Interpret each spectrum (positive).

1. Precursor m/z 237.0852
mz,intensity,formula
81.034,2,
132.988,3,
140.032,51,C4H7NNaO3+ (loss of C5H7NO)
148.076,3,C9H10NO+ (loss of H4NNaO3)
177.055,2,
185.923,3,
191.071,3,
192.066,15,
203.937,5,
213.923,6,
219.066,2,
219.934,2,
231.934,2,
237.085,100,C9H14N2NaO4+ precursor
Annotation: Tentative composition C9H14N2NaO4+. Another ion of the same compound would help confirm this. RT 6.9 min.

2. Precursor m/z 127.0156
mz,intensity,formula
71.050,8,
81.034,16,
83.013,1,
83.049,1,
85.029,2,
97.029,1,
98.984,100,H4O4P+ (loss of C2H4)
99.044,14,
105.061,2,
109.029,23,
116.995,2,
Annotation: [M+H]+ of C2H7O4P, probably Ethyl dihydrogen phosphate, CCOP(=O)(O)O. RT 6.9 min.
Possible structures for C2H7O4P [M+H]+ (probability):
- Ethyl dihydrogen phosphate, CCOP(=O)(O)O: 0.79
- none of these: 0.21

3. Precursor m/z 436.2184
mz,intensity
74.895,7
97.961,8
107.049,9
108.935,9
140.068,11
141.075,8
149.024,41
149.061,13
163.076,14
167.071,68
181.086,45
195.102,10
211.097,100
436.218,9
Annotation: Ranked ion formulas (unconfirmed): C19H34NO10+ 0.89. The first would be C19H30O10 as [M+NH4]+. Under C19H34NO10+: peaks explained: 211.097 C11H15O4+, 195.102 C11H15O3+, 181.086 C10H13O3+, 167.071 C9H11O3+, 163.076 C10H11O2+, 149.061 C9H9O2+, 149.024 C8H5O3+, 107.049 C7H7O+. RT 6.9 min.

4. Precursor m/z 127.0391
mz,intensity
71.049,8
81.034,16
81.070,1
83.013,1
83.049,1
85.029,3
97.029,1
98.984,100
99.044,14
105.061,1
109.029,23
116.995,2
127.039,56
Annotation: Composition C6H7O3+; not identified further. RT 6.9 min.

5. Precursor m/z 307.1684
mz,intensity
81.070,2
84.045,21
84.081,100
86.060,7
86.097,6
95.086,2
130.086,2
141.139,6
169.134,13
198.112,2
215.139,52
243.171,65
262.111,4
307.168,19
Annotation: Ranked ion formulas (unconfirmed): C13H27N2O4S+ 0.77. The first would be C13H26N2O4S as [M+H]+. Under C13H27N2O4S+: fragments: 262.111 C11H20NO4S+, 243.171 C12H23N2O3+, 215.139 C10H19N2O3+, 169.134 C9H17N2O+, 141.139 C8H17N2+, 86.097 C5H12N+, 86.060 C4H8NO+, 84.081 C5H10N+, 84.045 C4H6NO+. RT 6.9 min.

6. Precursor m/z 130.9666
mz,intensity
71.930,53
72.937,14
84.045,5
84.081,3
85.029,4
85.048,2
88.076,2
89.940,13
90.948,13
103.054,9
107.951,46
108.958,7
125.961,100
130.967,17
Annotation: Reads as inorganic or metal-containing ion. RT 6.9 min.

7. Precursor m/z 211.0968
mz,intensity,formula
91.054,8,C7H7+
93.070,10,C7H9+
103.054,6,C8H7+
121.065,18,C8H9O+ (loss of C3H6O3)
123.044,5,C7H7O2+ (loss of C4H8O2)
137.060,7,C8H9O2+ (loss of C3H6O2)
149.060,33,C9H9O2+ (loss of C2H6O2)
166.063,5,
167.071,100,C9H11O3+ (loss of C2H4O)
172.953,5,
181.086,27,C10H13O3+ (loss of CH2O)
183.065,8,C9H11O4+ (loss of C2H4)
200.984,6,
211.095,6,C11H15O4+ precursor
Annotation: Composition C11H15O4+; not identified further. A better scan would help confirm this. RT 6.9 min.

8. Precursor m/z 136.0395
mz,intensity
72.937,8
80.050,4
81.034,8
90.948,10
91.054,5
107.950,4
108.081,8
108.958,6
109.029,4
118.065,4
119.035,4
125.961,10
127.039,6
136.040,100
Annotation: Ion C7H6NO2+, likely [M+H]+ of C7H5NO2; structure open. RT 6.8 min.

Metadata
Source given for the study: Solanum lycopersicum
MS platform: Q Exactive
Study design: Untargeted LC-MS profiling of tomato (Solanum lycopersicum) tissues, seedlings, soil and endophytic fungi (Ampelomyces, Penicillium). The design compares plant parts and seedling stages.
This injection: extract: methanol-water (1:1); method: Scherzo column, positive ESI, Q Exactive
Dataset: Tomato Endophyte Positive Mode
Tags: Tomato, Endophyte
MassIVE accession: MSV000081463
